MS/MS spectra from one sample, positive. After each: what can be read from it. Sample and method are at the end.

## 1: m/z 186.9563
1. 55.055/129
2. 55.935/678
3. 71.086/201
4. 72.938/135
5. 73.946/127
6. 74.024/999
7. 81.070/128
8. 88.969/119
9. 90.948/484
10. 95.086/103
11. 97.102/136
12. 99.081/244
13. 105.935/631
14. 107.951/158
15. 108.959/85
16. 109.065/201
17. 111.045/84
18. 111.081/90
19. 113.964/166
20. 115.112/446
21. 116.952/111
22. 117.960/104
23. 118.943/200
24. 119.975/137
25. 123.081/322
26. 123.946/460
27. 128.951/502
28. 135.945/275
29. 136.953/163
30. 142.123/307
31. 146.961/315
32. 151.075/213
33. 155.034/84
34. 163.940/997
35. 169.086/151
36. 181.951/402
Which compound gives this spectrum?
Likely inorganic or metal-containing ion. Elutes at 1.9 min.

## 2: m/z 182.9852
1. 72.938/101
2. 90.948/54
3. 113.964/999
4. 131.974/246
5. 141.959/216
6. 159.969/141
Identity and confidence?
Likely inorganic or metal-containing ion. Elutes at 1.9 min.

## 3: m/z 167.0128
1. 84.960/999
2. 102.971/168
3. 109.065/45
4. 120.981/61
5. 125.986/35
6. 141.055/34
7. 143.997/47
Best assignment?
Likely inorganic or metal-containing ion. Elutes at 1.9 min.

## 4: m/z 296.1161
1. 84.879/39
2. 108.996/176 [C2H5O3S+]
3. 116.860/39
4. 136.006/333 [C3H6NO3S+]
5. 152.038/107 [C4H10NO3S+]
6. 182.012/999 [C4H8NO5S+]
7. 232.923/57
Which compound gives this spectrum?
C11H22NO6S+; most likely C11H21NO6S as [M+H]+. No structure assigned. Likely class: Carboxylic acids and derivatives. Elutes at 1.9 min.
Possible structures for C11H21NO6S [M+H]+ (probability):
19% CCCCCC(=O)CC(NCCS(=O)(=O)O)C(=O)O (in silico)
81% none of these

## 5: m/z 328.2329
1. 58.924/53
2. 89.060/944 [C4H9O2+]
3. 116.071/69
4. 133.086/499 [C6H13O3+]
5. 149.879/55
6. 169.878/61
7. 177.112/195 [C8H17O4+]
8. 255.298/58
9. 264.873/181
10. 281.782/70
11. 282.884/77
12. 283.175/999 [C12H27O7+ loss of C2H7N]
13. 284.179/179
14. 325.753/57
Best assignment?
Tentatively CCOCCOCCOCCOCCOCCOCCO (C14H30O7, [M+NH4]+). Likely class: Organooxygen compounds. Elutes at 1.9 min.
Possible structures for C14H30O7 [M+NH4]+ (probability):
60% CCOCCOCCOCCOCCOCCOCCO
40% none of these

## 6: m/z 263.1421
1. 53.990/50
2. 56.050/490 [C3H6N+]
3. 61.011/82 [C2H5S+]
4. 64.020/54
5. 91.888/111
6. 104.053/999 [C4H10NS+]
7. 137.046/82
8. 164.920/100
9. 164.930/208
10. 193.869/74
11. 263.142/106 [precursor]
Identity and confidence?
C11H23N2O3S+; most likely C11H22N2O3S as [M+H]+. No structure assigned. Likely class: Carboxylic acids and derivatives. This scan alone may not settle the call. Elutes at 2.0 min.
Possible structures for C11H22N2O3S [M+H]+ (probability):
14% Met-Leu, CSCCC(N)C(=O)NC(CC(C)C)C(=O)O
13% methionylisoleucine, CCC(C)C(NC(=O)C(N)CCSC)C(=O)O
4% 2-[(2-amino-4-methylsulfanylbutanoyl)amino]hexanoic acid, CCCCC(NC(=O)C(N)CCSC)C(=O)O
69% none of these

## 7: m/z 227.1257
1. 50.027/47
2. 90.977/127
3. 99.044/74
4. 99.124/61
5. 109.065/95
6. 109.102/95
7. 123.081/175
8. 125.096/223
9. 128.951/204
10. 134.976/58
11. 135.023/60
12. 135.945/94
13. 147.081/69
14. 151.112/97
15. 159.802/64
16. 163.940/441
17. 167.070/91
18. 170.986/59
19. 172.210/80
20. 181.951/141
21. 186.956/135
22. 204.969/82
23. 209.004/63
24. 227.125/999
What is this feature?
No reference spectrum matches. Formula: undetermined. Elutes at 2.0 min.

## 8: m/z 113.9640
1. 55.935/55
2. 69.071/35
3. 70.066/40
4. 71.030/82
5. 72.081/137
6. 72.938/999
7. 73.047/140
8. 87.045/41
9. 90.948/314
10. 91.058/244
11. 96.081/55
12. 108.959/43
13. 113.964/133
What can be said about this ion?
Likely iron adduct ion: FeC2H4NO+. Elutes at 2.0 min.

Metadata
Organism or sample type: Homo sapiens
Instrument: Q Exactive
Study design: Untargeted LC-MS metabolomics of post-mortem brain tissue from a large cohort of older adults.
Material: brain tissue
Title: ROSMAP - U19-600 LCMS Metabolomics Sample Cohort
